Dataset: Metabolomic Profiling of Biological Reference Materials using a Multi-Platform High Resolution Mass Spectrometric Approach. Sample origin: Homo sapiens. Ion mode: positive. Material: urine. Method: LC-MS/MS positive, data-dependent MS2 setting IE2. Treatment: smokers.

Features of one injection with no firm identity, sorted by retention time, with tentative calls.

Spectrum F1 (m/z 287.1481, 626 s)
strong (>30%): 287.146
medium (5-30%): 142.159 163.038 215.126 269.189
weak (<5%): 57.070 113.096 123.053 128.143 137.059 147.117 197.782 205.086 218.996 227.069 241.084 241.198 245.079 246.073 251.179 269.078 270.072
Small ions: 147.117 C11H15+, 128.143 C8H18N+, 113.096 C7H13O+, 57.070 C4H9+. No formula scored well. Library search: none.

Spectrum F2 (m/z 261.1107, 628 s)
strong (>30%): 137.060 [C8H9O2+] 165.091 [C10H13O2+] 243.137 261.111 [C15H17O4+ (precursor)]
medium (5-30%): 151.075 [C9H11O2+] 215.143 217.122 [C14H17O2+] 225.127 243.065 243.102 [C15H15O3+]
weak (<5%): 81.070 [C6H9+] 85.065 [C5H9O+] 97.065 109.065 [C7H9O+] 144.081 147.080 [C10H11O+] 153.091 159.117 [C12H15+] 177.091 201.090 201.127 215.106
Ion formula probably C15H17O4+. (p = 0.67)

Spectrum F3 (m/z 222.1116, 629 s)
strong (>30%): 86.060 [C4H8NO+]
medium (5-30%): 91.054 [C7H7+ benzyl/tropylium] 104.070 [C4H10NO2+ (*NCCCC(=O)O)] 176.116 222.112 [C12H16NO3+ (precursor)]
weak (<5%): 87.044 162.136 181.071
Likely 4-[(2-phenylacetyl)amino]butanoic acid, O=C(O)CCCNC(=O)Cc1ccccc1 (C12H15NO3, [M+H]+). Likely class: Carboxylic acids and derivatives. (p = 0.73).
Ranked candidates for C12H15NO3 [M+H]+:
- 4-[(2-phenylacetyl)amino]butanoic acid, O=C(O)CCCNC(=O)Cc1ccccc1 0.73
- other 0.27

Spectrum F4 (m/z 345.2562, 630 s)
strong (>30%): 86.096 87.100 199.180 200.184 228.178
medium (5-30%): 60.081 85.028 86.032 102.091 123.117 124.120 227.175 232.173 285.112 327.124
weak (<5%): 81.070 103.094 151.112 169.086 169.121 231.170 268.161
Small ions: 123.117 C9H15+, 102.091 C5H12NO+, 86.096 C5H12N+, 85.028 C4H5O2+, 60.081 C3H10N+. No formula scored well. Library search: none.

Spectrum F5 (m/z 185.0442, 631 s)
strong (>30%): 139.002 157.013 [C6H5O5+]
medium (5-30%): 111.007 [C5H3O3+] 126.091 139.111 167.106
weak (<5%): 68.997 [C3HO2+] 71.049 107.085 113.059 121.101 125.059 125.097 125.106 129.018 [C5H5O4+] 129.069 143.085 143.118 149.096 157.064 157.100 185.044 [C8H9O5+ (precursor)]
Likely formula C8H8O5 ([M+H]+, ion C8H9O5+). (p = 0.72)

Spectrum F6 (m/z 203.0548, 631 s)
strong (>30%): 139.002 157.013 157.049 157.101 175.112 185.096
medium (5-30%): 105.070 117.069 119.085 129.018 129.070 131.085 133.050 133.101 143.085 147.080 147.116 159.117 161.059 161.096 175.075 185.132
Ion formula probably C8H11O6+.

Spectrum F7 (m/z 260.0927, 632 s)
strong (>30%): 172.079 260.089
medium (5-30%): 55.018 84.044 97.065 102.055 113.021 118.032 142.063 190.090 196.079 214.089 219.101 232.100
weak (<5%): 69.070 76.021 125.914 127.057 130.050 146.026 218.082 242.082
Small ions: 102.055 C4H8NO2+, 97.065 C6H9O+, 84.044 C4H6NO+, 55.018 C3H3O+. No formula scored well. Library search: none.

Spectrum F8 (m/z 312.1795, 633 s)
strong (>30%): 85.028 [C4H5O2+] 253.107 [C13H17O5+] 271.078 312.181 [C16H26NO5+ (precursor)]
medium (5-30%): 60.081 [C3H10N+] 81.033 [C5H5O+] 123.080 [C8H11O+] 151.075 [C9H11O2+] 169.086 [C9H13O3+]
weak (<5%): 92.081 95.049 133.101 [C10H13+] 134.903 137.096 144.102 159.117 [C12H15+] 191.143 225.072 271.108 294.139 294.172
Likely formula C16H25NO5 ([M+H]+, ion C16H26NO5+). (p = 0.77)

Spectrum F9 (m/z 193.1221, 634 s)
strong (>30%): 111.044 [C6H7O2+] 133.101 [C10H13+] 147.117 [C11H15+] 151.039 175.112 [C12H15O+] 193.122 [C12H17O2+ (precursor)]
medium (5-30%): 81.033 [C5H5O+] 83.049 [C5H7O+] 91.054 [C7H7+] 105.070 [C8H9+] 119.085 [C9H11+] 123.044 [C7H7O2+] 147.044 149.096 [C10H13O+] 157.101 [C12H13+] 165.054
weak (<5%): 55.018 [C3H3O+] 95.049 [C6H7O+] 97.065 [C6H9O+] 121.084 147.080 [C10H11O+] 175.076
The ion is C12H17O2+. (p = 1.00)

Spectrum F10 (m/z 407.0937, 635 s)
strong (>30%): 231.063 [C11H12NaO4+] 231.100 231.135
medium (5-30%): 207.101 [C12H15O3+] 245.114 [C13H18NaO3+] 249.112 [C14H17O4+] 365.123
weak (<5%): 85.028 141.018 189.091 199.021 [C6H8NaO6+] 203.106 [C13H15O2+] 221.117
Likely formula C17H20O10 ([M+Na]+, ion C17H20NaO10+). Another ion of the same compound would help confirm this. (p = 0.83)

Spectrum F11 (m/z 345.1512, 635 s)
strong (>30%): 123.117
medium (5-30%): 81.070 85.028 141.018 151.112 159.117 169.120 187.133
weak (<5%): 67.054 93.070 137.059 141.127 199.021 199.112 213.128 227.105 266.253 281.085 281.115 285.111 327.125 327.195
Neutral losses: C6H8O6 to 169.120. Small ions: 159.117 C12H15+, 151.112 C10H15O+, 141.018 C6H5O4+, 123.117 C9H15+, 85.028 C4H5O2+, 81.070 C6H9+. Formula candidates: C14H26NaO8+ (score 0.25, explains 70%). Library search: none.

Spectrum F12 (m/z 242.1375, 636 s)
strong (>30%): 86.096 [C5H12N+]
medium (5-30%): 137.060 [C8H9O2+] 149.096 [C10H13O+] 196.133 [C11H18NO2+] 203.128 [C10H19O4+] 214.144 [C11H20NO3+] 242.139 [C12H20NO4+ (precursor)]
weak (<5%): 76.039 83.049 101.060 107.086 111.044 129.055 139.111 147.065 167.106 [C10H15O2+]
Ion formula probably C12H20NO4+. Likely class: Carboxylic acids and derivatives. (p = 0.79)

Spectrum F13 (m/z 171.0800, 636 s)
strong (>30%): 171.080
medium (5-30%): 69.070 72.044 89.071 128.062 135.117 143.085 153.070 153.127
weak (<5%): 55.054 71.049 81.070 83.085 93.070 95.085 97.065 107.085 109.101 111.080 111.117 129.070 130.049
Ion formula probably C12H11O+.

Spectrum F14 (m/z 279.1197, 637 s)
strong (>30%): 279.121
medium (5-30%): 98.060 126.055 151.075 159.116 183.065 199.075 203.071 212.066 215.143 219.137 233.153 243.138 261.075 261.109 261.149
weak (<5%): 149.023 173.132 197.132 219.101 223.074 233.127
Ion formula probably C13H20NaO5+.

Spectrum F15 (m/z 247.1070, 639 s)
strong (>30%): 159.091 [C10H11N2+ tryptophan immonium] 188.070 [C11H10NO2+ (*C(Cc1c[nH]c2ccccc12)C(=O)O)] 201.104 215.070
medium (5-30%): 130.065 [C9H8N+ indolylmethyl (quinolinium)] 146.060 [C9H8NO+] 159.116 [C12H15+] 163.075 [C10H11O2+] 170.060 [C11H8NO+] 175.075 [C11H11O2+] 187.074 [C12H11O2+] 187.087 [C11H11N2O+] 187.148 201.127 205.099 219.102 229.097 [C13H13N2O2+] 229.122 229.158
weak (<5%): 91.054 [C7H7+] 145.101 [C11H13+] 187.112
Likely N-Acetyltryptophan, CC(=O)NC(Cc1c[nH]c2ccccc12)C(=O)O (C13H14N2O3, [M+H]+). Likely class: Carboxylic acids and derivatives. (p = 0.83).
Ranked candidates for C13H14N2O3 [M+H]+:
- N-Acetyltryptophan, CC(=O)NC(Cc1c[nH]c2ccccc12)C(=O)O 0.83
- other 0.17

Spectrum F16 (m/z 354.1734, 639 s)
strong (>30%): 60.081 85.028 [C4H5O2+] 125.096 [C8H13O+] 133.101 [C10H13+] 143.106 [C8H15O2+] 175.111 [C12H15O+] 193.122 [C12H17O2+]
medium (5-30%): 57.928 63.962 67.054 [C5H7+] 91.054 [C7H7+] 93.070 [C7H9+] 97.101 [C7H13+] 116.060 147.117 [C11H15+] 152.031 161.117 [C8H17O3+] 178.086 [C10H12NO2+] 295.153 336.145 336.180 336.215
Ion formula probably C14H28NO9+. Another ion of the same compound would help confirm this. (p = 0.66)

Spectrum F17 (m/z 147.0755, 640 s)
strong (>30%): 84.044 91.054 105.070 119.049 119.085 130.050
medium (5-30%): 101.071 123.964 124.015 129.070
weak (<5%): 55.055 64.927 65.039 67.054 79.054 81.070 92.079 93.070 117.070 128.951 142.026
Neutral losses: NH3 to 130.050. Small ions: 130.050 C5H8NO3+, 101.071 C4H9N2O+, 84.044 C4H6NO+. No formula scored well. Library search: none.

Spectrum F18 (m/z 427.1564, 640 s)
strong (>30%): 251.125 [C12H20NaO4+]
medium (5-30%): 180.102 233.154 [C15H21O2+] 251.162 [C13H24NaO3+]
weak (<5%): 181.105 251.092
Likely formula C18H28O10 ([M+Na]+, ion C18H28NaO10+). (p = 0.87)

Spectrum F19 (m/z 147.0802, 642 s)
strong (>30%): 129.070 [C10H9+] 147.080 [C10H11O+ (precursor)]
medium (5-30%): 91.054 [C7H7+] 105.070 [C8H9+] 119.085 [C9H11+]
weak (<5%): 84.044 117.070 119.049 [C8H7O+] 128.062 130.050
The ion is C10H11O+. This scan alone may not settle the call. (p = 0.98)

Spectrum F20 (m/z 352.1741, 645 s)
strong (>30%): 85.028 [C4H5O2+] 135.044 [C8H7O2+] 191.070 [C11H11O3+] 352.175 [C18H26NO6+ (precursor)]
medium (5-30%): 60.081 [C3H10N+] 163.075 [C10H11O2+] 293.102 [C15H17O6+]
weak (<5%): 105.033 [C7H5O+] 144.102 [C7H14NO2+] 152.032 176.070 334.132
Likely formula C18H25NO6 ([M+H]+, ion C18H26NO6+). (p = 0.75).
Ranked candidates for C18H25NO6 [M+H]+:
- COc1ccc(C(=O)CCC(=O)OC(CC(=O)[O-])C[N+](C)(C)C)cc1 (in silico) 0.09
- COc1cccc(C(=O)CCC(=O)OC(CC(=O)[O-])C[N+](C)(C)C)c1 (in silico) 0.04
- other 0.87

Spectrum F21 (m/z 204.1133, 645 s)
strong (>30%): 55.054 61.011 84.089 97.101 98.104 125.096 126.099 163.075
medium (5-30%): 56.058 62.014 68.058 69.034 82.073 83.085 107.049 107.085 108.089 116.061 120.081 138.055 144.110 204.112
The ion is C10H19O2S+. What was isolated is the M+1 isotope of that ion.

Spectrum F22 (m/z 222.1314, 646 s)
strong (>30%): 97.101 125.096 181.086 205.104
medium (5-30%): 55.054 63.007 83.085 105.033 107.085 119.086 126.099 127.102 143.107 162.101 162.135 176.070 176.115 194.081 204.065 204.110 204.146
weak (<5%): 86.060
Neutral losses: NH3 to 205.104. Small ions: 119.086 C9H11+, 107.085 C8H11+, 97.101 C7H13+, 83.085 C6H11+, 55.054 C4H7+. No formula scored well. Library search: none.
